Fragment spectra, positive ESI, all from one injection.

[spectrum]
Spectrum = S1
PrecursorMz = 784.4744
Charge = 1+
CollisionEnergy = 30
mass_to_charge=120.9662 y=5
mass_to_charge=164.0083 y=3
mass_to_charge=277.1798 y=2
mass_to_charge=331.1880 y=2
mass_to_charge=349.1986 y=6 label=C18H30NaO5+
mass_to_charge=405.2255 y=3
mass_to_charge=415.2212 y=3
mass_to_charge=611.4288 y=7
mass_to_charge=643.4550 y=100 label=C37H64NaO7+ loss of C2H8NO4P
mass_to_charge=661.4657 y=11
mass_to_charge=741.4317 y=19 label=C37H67NaO11P+ loss of C2H5N
mass_to_charge=784.4734 y=66 label=C39H72NNaO11P+ (precursor)
ID: Ion C39H72NNaO11P+, likely [M+Na]+ of C39H72NO11P; structure open. Class: Glycerophospholipids. (p = 0.97). tR 194 s.
Ranked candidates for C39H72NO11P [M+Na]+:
  CCCCCCCCCCCCCCCC(=O)OC(COC(=O)CC=CCC1C(O)CC(O)C1C=CC(O)CCCCC)COP(=O)(O)OCCN, p=0.15
  CCCCCCCCCCCCCCCC(=O)OCC(COP(=O)(O)OCCN)OC(=O)CC=CCC1C(O)CC(O)C1C=CC(O)CCCCC, p=0.09
  not listed, p=0.76

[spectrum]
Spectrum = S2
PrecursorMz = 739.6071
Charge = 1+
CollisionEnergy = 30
mass_to_charge=381.2980 y=100 label=C21H42NaO4+
ID: The ion is C42H84NaO8+. (p = 0.96). tR 196 s.

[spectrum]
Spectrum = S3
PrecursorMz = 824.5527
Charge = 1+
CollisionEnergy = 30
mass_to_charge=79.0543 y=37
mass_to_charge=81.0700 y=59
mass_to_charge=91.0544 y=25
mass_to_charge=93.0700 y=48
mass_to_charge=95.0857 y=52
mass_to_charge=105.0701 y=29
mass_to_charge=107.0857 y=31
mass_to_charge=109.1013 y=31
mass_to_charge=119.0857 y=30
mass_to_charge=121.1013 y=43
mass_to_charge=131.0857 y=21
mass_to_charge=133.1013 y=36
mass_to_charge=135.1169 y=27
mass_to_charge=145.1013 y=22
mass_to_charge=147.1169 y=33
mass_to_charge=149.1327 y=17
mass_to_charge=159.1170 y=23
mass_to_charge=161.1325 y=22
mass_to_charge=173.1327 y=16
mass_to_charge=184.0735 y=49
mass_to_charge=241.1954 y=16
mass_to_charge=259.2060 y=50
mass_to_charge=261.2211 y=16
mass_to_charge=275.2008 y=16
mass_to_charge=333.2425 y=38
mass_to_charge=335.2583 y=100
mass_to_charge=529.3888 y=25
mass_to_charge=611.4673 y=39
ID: Small ions: 173.1327 C13H17+, 161.1325 C12H17+, 159.1170 C12H15+, 149.1327 C11H17+, 147.1169 C11H15+, 145.1013 C11H13+, 135.1169 C10H15+, 133.1013 C10H13+, 131.0857 C10H11+, 119.0857 C9H11+, 109.1013 C8H13+, 107.0857 C8H11+, 105.0701 C8H9+, 95.0857 C7H11+, 93.0700 C7H9+, 91.0544 C7H7+, 81.0700 C6H9+, 79.0543 C6H7+. Possible markers: 91.0544 (benzyl or tropylium). tR 196 s.

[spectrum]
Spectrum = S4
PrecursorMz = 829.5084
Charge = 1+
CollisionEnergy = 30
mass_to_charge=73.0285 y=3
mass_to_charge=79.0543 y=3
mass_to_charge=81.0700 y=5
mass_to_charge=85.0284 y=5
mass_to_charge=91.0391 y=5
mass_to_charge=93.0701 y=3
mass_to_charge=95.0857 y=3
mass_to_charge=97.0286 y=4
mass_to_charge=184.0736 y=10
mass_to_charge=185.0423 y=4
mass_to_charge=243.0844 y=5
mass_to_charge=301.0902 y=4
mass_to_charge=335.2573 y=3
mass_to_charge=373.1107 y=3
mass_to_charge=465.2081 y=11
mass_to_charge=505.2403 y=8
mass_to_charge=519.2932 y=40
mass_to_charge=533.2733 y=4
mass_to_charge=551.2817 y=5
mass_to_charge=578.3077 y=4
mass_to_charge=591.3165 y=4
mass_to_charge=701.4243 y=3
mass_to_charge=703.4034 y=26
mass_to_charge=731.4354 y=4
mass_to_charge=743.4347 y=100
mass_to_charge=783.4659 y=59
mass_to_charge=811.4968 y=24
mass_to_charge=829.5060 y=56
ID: Precursor loses H2O to 811.4968, C2H6O to 783.4659. tR 197 s.

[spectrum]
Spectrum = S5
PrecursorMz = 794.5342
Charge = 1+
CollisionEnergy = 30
mass_to_charge=86.0965 y=9 label=C5H12N+
mass_to_charge=124.9999 y=4 label=C2H6O4P+
mass_to_charge=184.0735 y=100 label=C5H15NO4P+
mass_to_charge=794.5333 y=12 label=C44H77NO9P+ (precursor)
ID: Likely the lipid PC 36:6;O (C44H76NO9P, [M+H]+). (p = 0.87). tR 197 s.

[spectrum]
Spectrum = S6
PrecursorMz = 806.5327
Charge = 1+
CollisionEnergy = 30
mass_to_charge=79.0544 y=6 label=C6H7+
mass_to_charge=81.0699 y=10 label=C6H9+
mass_to_charge=86.0965 y=4 label=C5H12N+
mass_to_charge=93.0700 y=8 label=C7H9+
mass_to_charge=95.0856 y=8 label=C7H11+
mass_to_charge=99.0807 y=4
mass_to_charge=105.0699 y=5 label=C8H9+
mass_to_charge=107.0855 y=7 label=C8H11+
mass_to_charge=119.0855 y=7 label=C9H11+
mass_to_charge=121.1014 y=6
mass_to_charge=133.1011 y=6 label=C10H13+
mass_to_charge=147.1172 y=5 label=C11H15+
mass_to_charge=149.1326 y=5 label=C11H17+
mass_to_charge=159.1171 y=4 label=C12H15+
mass_to_charge=175.1483 y=13 label=C13H19+
mass_to_charge=179.1433 y=5 label=C12H19O+
mass_to_charge=184.0735 y=62 label=C5H15NO4P+
mass_to_charge=205.1584 y=5 label=C14H21O+
mass_to_charge=271.2058 y=4
mass_to_charge=289.2157 y=7 label=C19H29O2+
mass_to_charge=303.2695 y=4
mass_to_charge=331.2633 y=41 label=C22H35O2+
mass_to_charge=335.2600 y=6
mass_to_charge=369.2790 y=5 label=C25H37O2+
mass_to_charge=374.3051 y=4
mass_to_charge=387.2894 y=54 label=C25H39O3+
mass_to_charge=665.5145 y=100 label=C43H69O5+ loss of C2H8NO4P
mass_to_charge=763.4936 y=5 label=C43H72O9P+ loss of C2H5N
ID: Tentative composition C45H77NO9P+. Class: Glycerophospholipids. (p = 0.86). tR 197 s.

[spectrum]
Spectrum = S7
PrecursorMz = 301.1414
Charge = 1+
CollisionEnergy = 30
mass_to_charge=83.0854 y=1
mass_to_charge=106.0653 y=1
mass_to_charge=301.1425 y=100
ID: The ion is C16H22NaO4+. Another ion of the same compound would help confirm this. tR 199 s.

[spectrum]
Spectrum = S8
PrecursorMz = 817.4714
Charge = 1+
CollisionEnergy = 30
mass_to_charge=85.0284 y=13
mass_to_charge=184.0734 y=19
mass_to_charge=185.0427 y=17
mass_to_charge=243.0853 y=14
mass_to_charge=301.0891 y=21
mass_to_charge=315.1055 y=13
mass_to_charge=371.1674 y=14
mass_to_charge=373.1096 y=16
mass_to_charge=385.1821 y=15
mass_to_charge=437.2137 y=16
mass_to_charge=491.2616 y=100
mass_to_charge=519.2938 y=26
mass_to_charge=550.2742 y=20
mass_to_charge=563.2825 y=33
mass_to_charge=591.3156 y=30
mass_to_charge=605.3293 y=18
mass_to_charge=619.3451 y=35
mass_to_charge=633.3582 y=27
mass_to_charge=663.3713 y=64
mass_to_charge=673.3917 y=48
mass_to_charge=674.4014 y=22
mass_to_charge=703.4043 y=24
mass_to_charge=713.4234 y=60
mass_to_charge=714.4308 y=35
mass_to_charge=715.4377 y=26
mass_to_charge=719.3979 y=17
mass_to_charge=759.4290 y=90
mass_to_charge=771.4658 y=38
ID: Precursor loses CH2O2 to 771.4658. Small ions: 85.0284 C4H5O2+. tR 199 s.

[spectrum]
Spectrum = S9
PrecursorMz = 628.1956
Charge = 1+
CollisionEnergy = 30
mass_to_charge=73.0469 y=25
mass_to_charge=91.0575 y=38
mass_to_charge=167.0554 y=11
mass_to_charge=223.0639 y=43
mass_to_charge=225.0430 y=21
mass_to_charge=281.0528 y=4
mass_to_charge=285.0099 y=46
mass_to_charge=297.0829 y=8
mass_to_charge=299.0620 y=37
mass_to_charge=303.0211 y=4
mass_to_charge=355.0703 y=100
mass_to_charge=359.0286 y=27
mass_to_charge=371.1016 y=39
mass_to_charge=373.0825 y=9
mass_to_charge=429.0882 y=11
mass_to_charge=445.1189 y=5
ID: Reads as siloxane background ion. (p = 0.95). tR 201 s.

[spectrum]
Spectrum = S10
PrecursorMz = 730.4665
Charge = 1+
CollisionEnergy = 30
mass_to_charge=71.0857 y=2
mass_to_charge=81.0701 y=3
mass_to_charge=95.0857 y=3
mass_to_charge=111.0441 y=5 label=C6H7O2+
mass_to_charge=135.1167 y=2
mass_to_charge=137.0599 y=32 label=C8H9O2+
mass_to_charge=147.1172 y=2
mass_to_charge=161.0957 y=2
mass_to_charge=203.1803 y=5 label=C15H23+
mass_to_charge=231.1748 y=9 label=C16H23O+
mass_to_charge=249.1856 y=10 label=C16H25O2+
mass_to_charge=277.1801 y=49 label=C17H25O3+
mass_to_charge=295.1898 y=7 label=C17H27O4+
mass_to_charge=313.2731 y=3
mass_to_charge=320.2224 y=6 label=C19H30NO3+
mass_to_charge=351.2163 y=2
mass_to_charge=589.4467 y=100 label=C36H61O6+ loss of C2H8NO4P
mass_to_charge=730.4738 y=5 label=C38H69NO10P+ (precursor)
ID: Tentative composition C38H69NO10P+. Class: Glycerophospholipids. (p = 0.84). tR 201 s.

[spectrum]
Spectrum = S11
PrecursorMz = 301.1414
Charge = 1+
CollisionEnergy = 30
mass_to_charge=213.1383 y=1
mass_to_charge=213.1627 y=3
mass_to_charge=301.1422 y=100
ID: The ion is C16H22NaO4+. Another ion of the same compound would help confirm this. tR 201 s.

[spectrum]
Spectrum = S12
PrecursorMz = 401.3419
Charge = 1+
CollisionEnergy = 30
mass_to_charge=71.0854 y=1 label=C5H11+
mass_to_charge=81.0701 y=6 label=C6H9+
mass_to_charge=83.0856 y=3 label=C6H11+
mass_to_charge=93.0699 y=1 label=C7H9+
mass_to_charge=95.0859 y=7 label=C7H11+
mass_to_charge=97.1012 y=1 label=C7H13+
mass_to_charge=107.0859 y=1 label=C8H11+
mass_to_charge=109.1012 y=3 label=C8H13+
mass_to_charge=121.1012 y=1
mass_to_charge=123.1170 y=1 label=C9H15+
mass_to_charge=131.0860 y=1 label=C10H11+
mass_to_charge=133.1007 y=1 label=C10H13+
mass_to_charge=135.1168 y=2 label=C10H15+
mass_to_charge=137.1331 y=1 label=C10H17+
mass_to_charge=145.1013 y=1 label=C11H13+
mass_to_charge=147.1167 y=1 label=C11H15+
mass_to_charge=157.1006 y=1 label=C12H13+
mass_to_charge=159.1174 y=3 label=C12H15+
mass_to_charge=163.1119 y=1 label=C11H15O+
mass_to_charge=173.1331 y=1 label=C13H17+
mass_to_charge=175.1115 y=5 label=C12H15O+
mass_to_charge=184.0730 y=1
mass_to_charge=229.1605 y=1
mass_to_charge=247.2422 y=1 label=C18H31+ loss of C9H14O2
mass_to_charge=304.2115 y=1
mass_to_charge=365.3224 y=5
mass_to_charge=383.3304 y=9 label=C27H43O+ loss of H2O
mass_to_charge=401.3419 y=100 label=C27H45O2+ (precursor)
ID: Likely 7-Oxocholesterol, CC(C)CCCC(C)C1CCC2C3C(=O)C=C4CC(O)CCC4(C)C3CCC12C or a close isomer (C27H44O2, [M+H]+). Class: Steroids and steroid derivatives. (p = 0.76). tR 202 s.
Ranked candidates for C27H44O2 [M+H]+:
  7-Oxocholesterol, CC(C)CCCC(C)C1CCC2C3C(=O)C=C4CC(O)CCC4(C)C3CCC12C, p=0.45
  CC(C)CCCC(C)C1CCC2C3C(=O)C4OC45CCCCC5(C)C3CCC12C, p=0.06
  7-Dehydrocholesterol 5,6-oxide, CC(C)CCCC(C)C1CCC2C3=CC4OC45CC(O)CCC5(C)C3CCC21C, p=0.04
  not listed, p=0.45

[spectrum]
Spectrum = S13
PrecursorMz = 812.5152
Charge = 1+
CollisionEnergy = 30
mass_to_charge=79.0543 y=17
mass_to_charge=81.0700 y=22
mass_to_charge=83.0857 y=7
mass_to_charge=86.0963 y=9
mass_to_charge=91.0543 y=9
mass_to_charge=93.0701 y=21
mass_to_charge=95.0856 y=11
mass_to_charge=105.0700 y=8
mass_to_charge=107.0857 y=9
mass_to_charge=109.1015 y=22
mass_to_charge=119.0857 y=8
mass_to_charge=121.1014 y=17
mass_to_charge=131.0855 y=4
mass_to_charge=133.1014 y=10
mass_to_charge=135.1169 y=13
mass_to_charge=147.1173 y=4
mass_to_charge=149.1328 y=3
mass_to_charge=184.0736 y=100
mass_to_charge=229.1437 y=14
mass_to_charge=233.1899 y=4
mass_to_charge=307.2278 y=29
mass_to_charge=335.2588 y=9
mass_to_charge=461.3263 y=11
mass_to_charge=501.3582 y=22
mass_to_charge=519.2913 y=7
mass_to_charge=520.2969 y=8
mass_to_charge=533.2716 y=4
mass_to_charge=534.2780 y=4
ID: Small ions: 135.1169 C10H15+, 133.1014 C10H13+, 119.0857 C9H11+, 109.1015 C8H13+, 107.0857 C8H11+, 105.0700 C8H9+, 95.0856 C7H11+, 93.0701 C7H9+, 91.0543 C7H7+, 86.0963 C5H12N+, 83.0857 C6H11+, 81.0700 C6H9+, 79.0543 C6H7+. tR 202 s.

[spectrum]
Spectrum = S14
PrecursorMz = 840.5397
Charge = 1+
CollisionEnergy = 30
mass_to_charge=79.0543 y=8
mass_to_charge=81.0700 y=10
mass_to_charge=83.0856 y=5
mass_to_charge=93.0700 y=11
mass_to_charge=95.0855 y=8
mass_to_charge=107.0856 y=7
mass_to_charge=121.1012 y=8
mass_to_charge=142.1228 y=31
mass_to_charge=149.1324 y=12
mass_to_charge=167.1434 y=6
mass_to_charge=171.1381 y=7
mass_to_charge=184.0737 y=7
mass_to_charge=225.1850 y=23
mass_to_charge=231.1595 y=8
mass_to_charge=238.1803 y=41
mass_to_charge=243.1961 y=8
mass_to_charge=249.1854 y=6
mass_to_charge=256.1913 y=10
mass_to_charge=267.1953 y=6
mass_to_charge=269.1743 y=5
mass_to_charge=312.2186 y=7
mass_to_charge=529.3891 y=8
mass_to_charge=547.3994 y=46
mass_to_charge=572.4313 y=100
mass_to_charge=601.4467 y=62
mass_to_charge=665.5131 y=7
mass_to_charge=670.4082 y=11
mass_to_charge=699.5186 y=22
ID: Small ions: 171.1381 C10H19O2+, 167.1434 C11H19O+, 149.1324 C11H17+, 142.1228 C8H16NO+, 107.0856 C8H11+, 95.0855 C7H11+, 93.0700 C7H9+, 83.0856 C6H11+, 81.0700 C6H9+, 79.0543 C6H7+. tR 204 s.

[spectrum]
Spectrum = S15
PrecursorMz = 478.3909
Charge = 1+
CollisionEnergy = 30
mass_to_charge=88.1122 y=100 label=C5H14N+
ID: Tentative composition C29H52NO4+. (p = 0.85). tR 206 s.

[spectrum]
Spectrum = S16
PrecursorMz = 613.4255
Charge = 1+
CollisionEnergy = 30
mass_to_charge=81.0700 y=49 label=C6H9+
mass_to_charge=93.0700 y=58 label=C7H9+
mass_to_charge=95.0856 y=36 label=C7H11+
mass_to_charge=105.0700 y=75 label=C8H9+
mass_to_charge=107.0856 y=55 label=C8H11+
mass_to_charge=109.1013 y=41 label=C8H13+
mass_to_charge=119.0857 y=100 label=C9H11+
mass_to_charge=121.1013 y=76
mass_to_charge=131.0856 y=30 label=C10H11+
mass_to_charge=133.1012 y=75 label=C10H13+
mass_to_charge=135.1169 y=38 label=C10H15+
mass_to_charge=143.0857 y=25 label=C11H11+
mass_to_charge=145.1013 y=83 label=C11H13+
mass_to_charge=147.1169 y=60 label=C11H15+
mass_to_charge=157.1013 y=48 label=C12H13+
mass_to_charge=159.1168 y=46 label=C12H15+
mass_to_charge=169.1013 y=25 label=C13H13+
mass_to_charge=171.1170 y=34 label=C13H15+
mass_to_charge=173.1328 y=38 label=C13H17+
mass_to_charge=175.1482 y=34 label=C13H19+
mass_to_charge=183.1169 y=25 label=C14H15+
mass_to_charge=185.1327 y=21 label=C14H17+
mass_to_charge=187.1484 y=20 label=C14H19+
mass_to_charge=195.1169 y=21 label=C15H15+
mass_to_charge=197.1328 y=30 label=C15H17+
mass_to_charge=199.1483 y=29 label=C15H19+
mass_to_charge=209.1325 y=30 label=C16H17+
mass_to_charge=211.1485 y=27 label=C16H19+
ID: Tentative composition C41H57O4+. (p = 0.72). tR 206 s.

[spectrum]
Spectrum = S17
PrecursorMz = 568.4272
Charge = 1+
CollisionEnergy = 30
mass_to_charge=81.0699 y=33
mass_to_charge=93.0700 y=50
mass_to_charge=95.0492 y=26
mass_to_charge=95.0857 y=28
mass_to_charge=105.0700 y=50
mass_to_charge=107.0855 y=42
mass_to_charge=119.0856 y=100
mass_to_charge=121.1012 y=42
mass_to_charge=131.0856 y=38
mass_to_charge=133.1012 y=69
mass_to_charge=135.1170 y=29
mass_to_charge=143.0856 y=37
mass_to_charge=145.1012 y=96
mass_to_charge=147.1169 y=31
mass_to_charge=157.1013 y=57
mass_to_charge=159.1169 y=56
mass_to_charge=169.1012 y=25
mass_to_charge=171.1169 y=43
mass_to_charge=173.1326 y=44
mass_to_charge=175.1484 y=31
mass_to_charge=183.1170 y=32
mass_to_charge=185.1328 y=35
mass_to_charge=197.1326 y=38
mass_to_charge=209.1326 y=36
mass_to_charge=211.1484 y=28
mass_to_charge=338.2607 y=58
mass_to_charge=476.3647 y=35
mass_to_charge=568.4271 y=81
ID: Candidate ion formulas, none certain: C38H54N3O+ 0.17. Small ions: 173.1326 C13H17+, 171.1169 C13H15+, 169.1012 C13H13+, 159.1169 C12H15+, 157.1013 C12H13+, 147.1169 C11H15+, 145.1012 C11H13+, 143.0856 C11H11+, 135.1170 C10H15+, 133.1012 C10H13+, 131.0856 C10H11+, 119.0856 C9H11+, 107.0855 C8H11+, 105.0700 C8H9+, 95.0857 C7H11+, 95.0492 C6H7O+, 93.0700 C7H9+, 81.0699 C6H9+. tR 207 s.

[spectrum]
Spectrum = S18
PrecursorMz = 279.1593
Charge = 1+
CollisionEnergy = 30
mass_to_charge=149.0235 y=100 label=C8H5O3+ loss of C8H18O
mass_to_charge=167.0341 y=3
ID: [M+H]+ of C16H22O4; best candidate, uncertain: MEHP, CCCCC(CC)COC(=O)c1ccccc1C(=O)O. Class: Benzene and substituted derivatives. (p = 0.66). tR 208 s.
Ranked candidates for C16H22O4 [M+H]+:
  MEHP, CCCCC(CC)COC(=O)c1ccccc1C(=O)O, p=0.66
  Octyl hydrogen phthalate, CCCCCCCCOC(=O)c1ccccc1C(=O)O, p=0.04
  not listed, p=0.30

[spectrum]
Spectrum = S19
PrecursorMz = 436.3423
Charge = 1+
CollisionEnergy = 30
mass_to_charge=71.0857 y=16 label=C5H11+
mass_to_charge=113.1326 y=3
mass_to_charge=149.0235 y=100 label=C8H5O3+
mass_to_charge=167.0341 y=21 label=C8H7O4+
mass_to_charge=184.0733 y=4
mass_to_charge=214.1545 y=5
mass_to_charge=279.1591 y=2
ID: Ion C26H46NO4+, likely [M+NH4]+ of C26H42O4; structure open. Class: Benzene and substituted derivatives. (p = 0.93). tR 208 s.
Ranked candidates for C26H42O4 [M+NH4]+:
  Dinonyl phthalate, CCCCCCCCCOC(=O)c1ccccc1C(=O)OCCCCCCCCC, p=0.11
  Octyl decyl phthalate, CCCCCCCCCCOC(=O)c1ccccc1C(=O)OCCCCCCCC, p=0.05
  1-O-heptyl 2-O-undecyl benzene-1,2-dicarboxylate, CCCCCCCCCCCOC(=O)c1ccccc1C(=O)OCCCCCCC, p=0.04
  bis(2-ethylheptyl) benzene-1,2-dicarboxylate, CCCCCC(CC)COC(=O)c1ccccc1C(=O)OCC(CC)CCCCC, p=0.03
  not listed, p=0.77

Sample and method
Organism or sample type: Arabidopsis thaliana
Acquired on: Thermo Q Exactive HF hybrid Orbitrap
Sample: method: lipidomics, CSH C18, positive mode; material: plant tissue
Dataset: Arabidopsis Nit1 knockout metabolomics
